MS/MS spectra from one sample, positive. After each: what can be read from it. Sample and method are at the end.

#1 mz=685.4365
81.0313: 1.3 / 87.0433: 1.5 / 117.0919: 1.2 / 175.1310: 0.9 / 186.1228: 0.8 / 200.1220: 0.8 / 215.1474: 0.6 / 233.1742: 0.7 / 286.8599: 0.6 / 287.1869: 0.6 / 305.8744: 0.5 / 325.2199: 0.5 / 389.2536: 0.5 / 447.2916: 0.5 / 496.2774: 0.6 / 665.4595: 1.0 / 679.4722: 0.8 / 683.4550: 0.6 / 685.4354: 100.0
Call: Best ion formula, uncertain: C42H63NaO4P+. This ion alone may not settle the call. Eluted at 10.3 min.

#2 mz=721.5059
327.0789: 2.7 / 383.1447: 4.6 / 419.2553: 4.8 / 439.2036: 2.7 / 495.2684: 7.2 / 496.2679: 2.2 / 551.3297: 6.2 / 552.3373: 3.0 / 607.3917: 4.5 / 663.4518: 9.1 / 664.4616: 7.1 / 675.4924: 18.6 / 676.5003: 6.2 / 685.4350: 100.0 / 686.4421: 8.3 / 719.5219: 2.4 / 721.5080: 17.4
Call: Best ion formula, uncertain: C44H70N2O4P+. This ion alone may not settle the call. Some main peaks are unassigned, so the spectrum may be mixed. Eluted at 10.3 min.

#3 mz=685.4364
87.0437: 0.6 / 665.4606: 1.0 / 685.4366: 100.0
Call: Best ion formula, uncertain: C42H63NaO4P+. This ion alone may not settle the call. Eluted at 10.3 min.

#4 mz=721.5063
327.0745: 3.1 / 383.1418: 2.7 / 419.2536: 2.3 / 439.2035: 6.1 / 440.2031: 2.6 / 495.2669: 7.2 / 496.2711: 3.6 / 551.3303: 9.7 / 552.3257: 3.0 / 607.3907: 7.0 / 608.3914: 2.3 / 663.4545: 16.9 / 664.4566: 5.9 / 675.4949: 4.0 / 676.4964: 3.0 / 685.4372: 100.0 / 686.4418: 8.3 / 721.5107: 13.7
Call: Best ion formula, uncertain: C44H70N2O4P+. This ion alone may not settle the call. Some main peaks are unassigned, so the spectrum may be mixed. Eluted at 10.3 min.

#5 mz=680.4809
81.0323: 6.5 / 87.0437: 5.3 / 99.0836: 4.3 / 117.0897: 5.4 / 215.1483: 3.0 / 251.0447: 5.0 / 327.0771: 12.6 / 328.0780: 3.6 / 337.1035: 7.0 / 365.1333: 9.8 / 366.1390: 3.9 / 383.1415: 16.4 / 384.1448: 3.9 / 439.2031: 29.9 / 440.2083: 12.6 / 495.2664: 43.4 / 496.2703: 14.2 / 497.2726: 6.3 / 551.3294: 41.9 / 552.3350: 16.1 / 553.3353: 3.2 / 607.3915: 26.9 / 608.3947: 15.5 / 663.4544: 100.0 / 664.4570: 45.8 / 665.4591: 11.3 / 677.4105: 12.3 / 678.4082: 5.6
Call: [M+NH4]+ of C42H63O4P, probably Tris(2,4-di-tert-butylphenyl)phosphate, CC(C)(C)c1ccc(OP(=O)(Oc2ccc(C(C)(C)C)cc2C(C)(C)C)Oc2ccc(C(C)(C)C)cc2C(C)(C)C)c(C(C)(C)C)c1. Class: Organic phosphoric acids and derivatives. Eluted at 10.3 min.
Candidates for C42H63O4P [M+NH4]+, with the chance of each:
Tris(2,4-di-tert-butylphenyl)phosphate, CC(C)(C)c1ccc(OP(=O)(Oc2ccc(C(C)(C)C)cc2C(C)(C)C)Oc2ccc(C(C)(C)C)cc2C(C)(C)C)c(C(C)(C)C)c1 (0.77)
other (0.23)
Fragment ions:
663.4544: C42H64O4P+ loss of NH3
607.3915: C38H56O4P+ loss of C4H11N
551.3294: C34H48O4P+ loss of C8H19N
495.2664: C30H40O4P+ loss of C12H27N
439.2031: C26H32O4P+
383.1415: C22H24O4P+
327.0771: C18H16O4P+

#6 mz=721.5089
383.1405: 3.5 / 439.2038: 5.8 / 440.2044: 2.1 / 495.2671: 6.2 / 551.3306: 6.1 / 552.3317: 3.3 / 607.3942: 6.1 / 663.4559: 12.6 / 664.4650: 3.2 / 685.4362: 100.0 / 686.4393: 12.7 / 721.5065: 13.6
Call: Best ion formula, uncertain: C44H70N2O4P+. This ion alone may not settle the call. Some main peaks are unassigned, so the spectrum may be mixed. Eluted at 10.3 min.

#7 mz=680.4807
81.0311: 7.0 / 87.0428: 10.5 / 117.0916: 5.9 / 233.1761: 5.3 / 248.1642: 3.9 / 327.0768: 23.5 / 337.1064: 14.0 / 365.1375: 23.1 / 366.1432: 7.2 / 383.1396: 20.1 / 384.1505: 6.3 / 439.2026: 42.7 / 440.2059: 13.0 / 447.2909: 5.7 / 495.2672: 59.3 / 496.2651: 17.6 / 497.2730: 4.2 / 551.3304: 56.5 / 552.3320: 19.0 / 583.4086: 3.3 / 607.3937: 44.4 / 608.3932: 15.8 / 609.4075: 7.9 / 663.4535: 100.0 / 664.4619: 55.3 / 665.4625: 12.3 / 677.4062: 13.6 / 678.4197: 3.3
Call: [M+NH4]+ of C42H63O4P, probably Tris(2,4-di-tert-butylphenyl)phosphate, CC(C)(C)c1ccc(OP(=O)(Oc2ccc(C(C)(C)C)cc2C(C)(C)C)Oc2ccc(C(C)(C)C)cc2C(C)(C)C)c(C(C)(C)C)c1. Eluted at 10.3 min.
Candidates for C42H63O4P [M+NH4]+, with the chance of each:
Tris(2,4-di-tert-butylphenyl)phosphate, CC(C)(C)c1ccc(OP(=O)(Oc2ccc(C(C)(C)C)cc2C(C)(C)C)Oc2ccc(C(C)(C)C)cc2C(C)(C)C)c(C(C)(C)C)c1 (0.77)
other (0.23)
Fragment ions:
664.4619: C42H65O4P+•
663.4535: C42H64O4P+ loss of NH3
609.4075: C38H58O4P+ loss of C4H9N
551.3304: C34H48O4P+ loss of C8H19N
495.2672: C30H40O4P+ loss of C12H27N
439.2026: C26H32O4P+
383.1396: C22H24O4P+

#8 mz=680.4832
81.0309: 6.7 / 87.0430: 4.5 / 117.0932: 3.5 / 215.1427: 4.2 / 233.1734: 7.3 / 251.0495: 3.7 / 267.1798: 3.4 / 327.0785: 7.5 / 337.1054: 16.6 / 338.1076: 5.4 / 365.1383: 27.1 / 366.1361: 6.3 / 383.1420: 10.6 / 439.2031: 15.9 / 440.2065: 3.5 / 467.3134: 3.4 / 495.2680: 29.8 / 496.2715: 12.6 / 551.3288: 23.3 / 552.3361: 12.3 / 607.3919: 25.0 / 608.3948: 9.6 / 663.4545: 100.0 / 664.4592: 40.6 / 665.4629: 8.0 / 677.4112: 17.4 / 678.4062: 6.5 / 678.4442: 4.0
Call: [M+NH4]+ of C42H63O4P, probably Tris(2,4-di-tert-butylphenyl)phosphate, CC(C)(C)c1ccc(OP(=O)(Oc2ccc(C(C)(C)C)cc2C(C)(C)C)Oc2ccc(C(C)(C)C)cc2C(C)(C)C)c(C(C)(C)C)c1. Class: Organic phosphoric acids and derivatives. Eluted at 10.3 min.
Candidates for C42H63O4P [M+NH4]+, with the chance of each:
Tris(2,4-di-tert-butylphenyl)phosphate, CC(C)(C)c1ccc(OP(=O)(Oc2ccc(C(C)(C)C)cc2C(C)(C)C)Oc2ccc(C(C)(C)C)cc2C(C)(C)C)c(C(C)(C)C)c1 (0.78)
other (0.22)
Fragment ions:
663.4545: C42H64O4P+ loss of NH3
607.3919: C38H56O4P+ loss of C4H11N
552.3361: C34H49O4P+•
551.3288: C34H48O4P+ loss of C8H19N
439.2031: C26H32O4P+
383.1420: C22H24O4P+
327.0785: C18H16O4P+
215.1427: C15H19O+

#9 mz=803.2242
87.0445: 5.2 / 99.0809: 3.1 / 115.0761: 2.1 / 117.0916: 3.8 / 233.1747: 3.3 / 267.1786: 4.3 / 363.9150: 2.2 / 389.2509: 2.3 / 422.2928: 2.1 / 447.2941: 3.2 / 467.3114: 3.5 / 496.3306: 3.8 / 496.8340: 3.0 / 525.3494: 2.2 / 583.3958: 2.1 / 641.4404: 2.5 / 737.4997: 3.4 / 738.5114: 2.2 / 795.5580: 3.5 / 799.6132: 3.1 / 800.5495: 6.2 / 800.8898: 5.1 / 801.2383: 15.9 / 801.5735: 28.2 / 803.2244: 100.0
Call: Low-mass fragments fit 117.0916 C6H13O2+, 99.0809 C6H11O+, 87.0445 C4H7O2+. Eluted at 10.3 min.

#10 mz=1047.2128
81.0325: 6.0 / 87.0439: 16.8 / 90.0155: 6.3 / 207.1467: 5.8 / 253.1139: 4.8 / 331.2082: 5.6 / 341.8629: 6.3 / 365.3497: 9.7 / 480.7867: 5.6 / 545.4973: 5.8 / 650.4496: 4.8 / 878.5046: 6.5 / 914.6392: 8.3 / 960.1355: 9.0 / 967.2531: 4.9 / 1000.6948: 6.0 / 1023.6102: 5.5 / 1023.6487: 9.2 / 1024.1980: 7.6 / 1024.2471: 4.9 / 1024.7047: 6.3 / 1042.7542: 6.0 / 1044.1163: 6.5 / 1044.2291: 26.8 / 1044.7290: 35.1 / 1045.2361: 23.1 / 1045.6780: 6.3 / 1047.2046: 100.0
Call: Precursor loses SO3 to 967.2531. Low-mass fragments fit 87.0439 C4H7O2+. Eluted at 10.4 min.

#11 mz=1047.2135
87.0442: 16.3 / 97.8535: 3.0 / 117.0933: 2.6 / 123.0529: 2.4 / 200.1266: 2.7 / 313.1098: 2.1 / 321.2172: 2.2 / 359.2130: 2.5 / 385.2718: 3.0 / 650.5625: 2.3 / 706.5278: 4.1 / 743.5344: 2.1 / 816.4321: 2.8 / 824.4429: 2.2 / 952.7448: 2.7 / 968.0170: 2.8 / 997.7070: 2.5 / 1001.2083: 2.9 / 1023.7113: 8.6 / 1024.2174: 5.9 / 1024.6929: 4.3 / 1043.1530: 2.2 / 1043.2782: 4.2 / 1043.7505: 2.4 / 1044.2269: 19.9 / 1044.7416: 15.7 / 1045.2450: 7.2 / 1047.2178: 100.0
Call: Precursor loses CH2O2 to 1001.2083. Low-mass fragments fit 87.0442 C4H7O2+. Eluted at 10.4 min.

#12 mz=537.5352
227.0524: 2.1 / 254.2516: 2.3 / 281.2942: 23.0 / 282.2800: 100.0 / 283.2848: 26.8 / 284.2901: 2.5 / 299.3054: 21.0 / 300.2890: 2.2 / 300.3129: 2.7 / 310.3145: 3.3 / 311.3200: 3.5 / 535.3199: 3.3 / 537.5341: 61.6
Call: Tentatively N-[2-(hexadecanoylamino)ethyl]hexadecanamide, CCCCCCCCCCCCCCCC(=O)NCCNC(=O)CCCCCCCCCCCCCCC or a related isomer (C34H68N2O2, [M+H]+). A better scan would help confirm this. Eluted at 10.4 min.
Candidates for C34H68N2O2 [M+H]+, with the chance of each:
N-[2-(hexadecanoylamino)ethyl]hexadecanamide, CCCCCCCCCCCCCCCC(=O)NCCNC(=O)CCCCCCCCCCCCCCC (0.70)
other (0.30)
Fragment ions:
537.5341: C34H69N2O2+ precursor
299.3054: C18H39N2O+
282.2800: C18H36NO+
281.2942: C18H37N2+

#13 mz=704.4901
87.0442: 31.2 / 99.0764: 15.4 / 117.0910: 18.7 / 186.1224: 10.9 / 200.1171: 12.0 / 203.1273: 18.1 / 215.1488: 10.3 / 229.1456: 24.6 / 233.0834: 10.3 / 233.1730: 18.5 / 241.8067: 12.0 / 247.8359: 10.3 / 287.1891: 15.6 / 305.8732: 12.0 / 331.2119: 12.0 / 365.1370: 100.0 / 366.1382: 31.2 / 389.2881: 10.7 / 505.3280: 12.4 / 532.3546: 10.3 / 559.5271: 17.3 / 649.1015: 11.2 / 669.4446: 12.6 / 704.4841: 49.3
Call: Low-mass fragments fit 117.0910 C6H13O2+, 87.0442 C4H7O2+. Eluted at 10.4 min.

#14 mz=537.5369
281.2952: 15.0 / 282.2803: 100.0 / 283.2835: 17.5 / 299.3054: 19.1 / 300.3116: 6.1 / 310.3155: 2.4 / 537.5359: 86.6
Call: Ion formula C34H69N2O2+; adduct and structure open. Eluted at 10.5 min.

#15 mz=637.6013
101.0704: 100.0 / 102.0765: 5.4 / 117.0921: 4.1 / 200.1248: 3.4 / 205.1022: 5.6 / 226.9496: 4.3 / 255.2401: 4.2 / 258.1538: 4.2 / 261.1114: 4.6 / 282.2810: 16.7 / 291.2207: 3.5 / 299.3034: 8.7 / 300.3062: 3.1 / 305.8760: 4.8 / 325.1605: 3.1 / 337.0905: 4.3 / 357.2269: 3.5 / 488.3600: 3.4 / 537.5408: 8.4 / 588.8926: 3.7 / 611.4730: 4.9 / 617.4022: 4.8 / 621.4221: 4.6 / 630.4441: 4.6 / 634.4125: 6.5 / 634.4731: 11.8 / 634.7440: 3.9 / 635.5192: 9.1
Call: Reads as inorganic or metal-containing ion. A better scan would help confirm this. Eluted at 10.5 min.

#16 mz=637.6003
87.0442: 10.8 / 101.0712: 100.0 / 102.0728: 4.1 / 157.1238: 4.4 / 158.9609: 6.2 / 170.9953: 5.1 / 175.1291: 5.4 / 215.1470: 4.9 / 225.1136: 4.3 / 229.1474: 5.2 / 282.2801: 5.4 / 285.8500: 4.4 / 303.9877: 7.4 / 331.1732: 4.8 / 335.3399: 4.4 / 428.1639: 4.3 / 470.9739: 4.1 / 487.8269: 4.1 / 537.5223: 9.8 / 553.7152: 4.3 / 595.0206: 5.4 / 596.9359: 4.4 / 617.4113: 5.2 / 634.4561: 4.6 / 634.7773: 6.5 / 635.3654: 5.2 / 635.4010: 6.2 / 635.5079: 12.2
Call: Reads as inorganic or metal-containing ion. A better scan would help confirm this. Eluted at 10.5 min.

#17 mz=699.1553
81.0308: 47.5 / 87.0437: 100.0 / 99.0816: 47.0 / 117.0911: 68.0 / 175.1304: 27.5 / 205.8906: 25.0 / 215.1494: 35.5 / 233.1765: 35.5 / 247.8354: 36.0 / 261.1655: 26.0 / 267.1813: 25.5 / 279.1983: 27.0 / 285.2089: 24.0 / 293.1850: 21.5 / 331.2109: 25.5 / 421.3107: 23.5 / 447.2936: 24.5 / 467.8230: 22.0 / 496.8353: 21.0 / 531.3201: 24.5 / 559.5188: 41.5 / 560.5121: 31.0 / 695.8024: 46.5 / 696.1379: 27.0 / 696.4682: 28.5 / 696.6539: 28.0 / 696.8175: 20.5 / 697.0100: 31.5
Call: Low-mass fragments fit 117.0911 C6H13O2+, 87.0437 C4H7O2+. Eluted at 10.5 min.

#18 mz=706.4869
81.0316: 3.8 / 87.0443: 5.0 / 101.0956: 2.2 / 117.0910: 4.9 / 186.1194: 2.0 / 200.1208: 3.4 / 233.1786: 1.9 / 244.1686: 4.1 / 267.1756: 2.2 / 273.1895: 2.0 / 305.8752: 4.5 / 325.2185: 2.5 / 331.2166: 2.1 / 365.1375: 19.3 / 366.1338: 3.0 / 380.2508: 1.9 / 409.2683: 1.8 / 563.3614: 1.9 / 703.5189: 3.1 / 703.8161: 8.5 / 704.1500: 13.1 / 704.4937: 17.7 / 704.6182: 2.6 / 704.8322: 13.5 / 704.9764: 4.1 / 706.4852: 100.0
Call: Low-mass fragments fit 117.0910 C6H13O2+, 87.0443 C4H7O2+. Eluted at 10.5 min.

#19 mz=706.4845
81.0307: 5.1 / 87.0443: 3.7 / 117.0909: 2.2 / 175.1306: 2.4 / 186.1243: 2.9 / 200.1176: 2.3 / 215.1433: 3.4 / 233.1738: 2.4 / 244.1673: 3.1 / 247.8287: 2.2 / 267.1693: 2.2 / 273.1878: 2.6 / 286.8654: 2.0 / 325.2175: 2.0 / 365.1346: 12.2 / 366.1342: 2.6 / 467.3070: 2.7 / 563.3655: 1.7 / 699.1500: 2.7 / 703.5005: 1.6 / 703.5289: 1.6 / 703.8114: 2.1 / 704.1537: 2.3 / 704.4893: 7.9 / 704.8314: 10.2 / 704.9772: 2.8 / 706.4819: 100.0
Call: Low-mass fragments fit 117.0909 C6H13O2+, 87.0443 C4H7O2+. Eluted at 10.6 min.

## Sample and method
Species: Homo sapiens
Instrument: maXis
Material: feces
Project: Danone fermentation study
